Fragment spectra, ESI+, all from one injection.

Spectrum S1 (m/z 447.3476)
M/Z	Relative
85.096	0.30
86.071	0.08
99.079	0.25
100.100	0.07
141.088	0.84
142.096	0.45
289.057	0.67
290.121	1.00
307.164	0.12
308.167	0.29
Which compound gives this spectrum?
Tentative composition C28H47O4+. This scan alone may not settle the call. Much of the strong signal is not assigned to this ion. Elutes at 1331 s.

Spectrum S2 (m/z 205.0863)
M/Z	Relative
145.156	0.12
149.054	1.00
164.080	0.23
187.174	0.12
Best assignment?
Tentative composition C12H13O3+. This scan alone may not settle the call. Much of the strong signal is not assigned to this ion. Elutes at 1332 s.

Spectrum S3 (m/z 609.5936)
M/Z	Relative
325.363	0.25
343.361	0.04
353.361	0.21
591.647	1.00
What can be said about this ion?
Composition C38H77N2O3+; not identified further. This scan alone may not settle the call. Much of the strong signal is not assigned to this ion. Elutes at 1333 s.

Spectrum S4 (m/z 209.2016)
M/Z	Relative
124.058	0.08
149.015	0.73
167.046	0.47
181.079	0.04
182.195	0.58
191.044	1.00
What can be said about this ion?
Composition C13H25N2+; not identified further. This scan alone may not settle the call. Much of the strong signal is not assigned to this ion. Elutes at 1336 s.

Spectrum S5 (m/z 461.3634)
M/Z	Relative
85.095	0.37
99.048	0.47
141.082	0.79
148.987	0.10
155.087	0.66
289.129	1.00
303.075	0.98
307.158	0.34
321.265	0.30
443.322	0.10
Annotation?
Composition C29H49O4+; not identified further. This scan alone may not settle the call. Much of the strong signal is not assigned to this ion. Elutes at 1340 s.

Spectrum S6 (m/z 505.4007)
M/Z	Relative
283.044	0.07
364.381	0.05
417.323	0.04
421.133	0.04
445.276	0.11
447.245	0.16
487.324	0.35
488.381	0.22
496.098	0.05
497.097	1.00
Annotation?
Tentative composition C30H53N2O4+. This scan alone may not settle the call. Much of the strong signal is not assigned to this ion. Elutes at 1343 s.

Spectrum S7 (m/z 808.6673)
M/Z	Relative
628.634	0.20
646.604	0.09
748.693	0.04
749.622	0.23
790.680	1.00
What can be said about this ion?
Tentative composition C48H90NO8+. This scan alone may not settle the call. Much of the strong signal is not assigned to this ion. Elutes at 1346 s.

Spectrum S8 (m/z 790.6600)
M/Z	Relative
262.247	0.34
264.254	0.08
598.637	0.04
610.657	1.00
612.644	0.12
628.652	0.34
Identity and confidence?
Composition C48H88NO7+; not identified further. This scan alone may not settle the call. Elutes at 1346 s.

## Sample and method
Sample origin: Homo sapiens
Mass spectrometer: LTQ Velos ETD
Preparation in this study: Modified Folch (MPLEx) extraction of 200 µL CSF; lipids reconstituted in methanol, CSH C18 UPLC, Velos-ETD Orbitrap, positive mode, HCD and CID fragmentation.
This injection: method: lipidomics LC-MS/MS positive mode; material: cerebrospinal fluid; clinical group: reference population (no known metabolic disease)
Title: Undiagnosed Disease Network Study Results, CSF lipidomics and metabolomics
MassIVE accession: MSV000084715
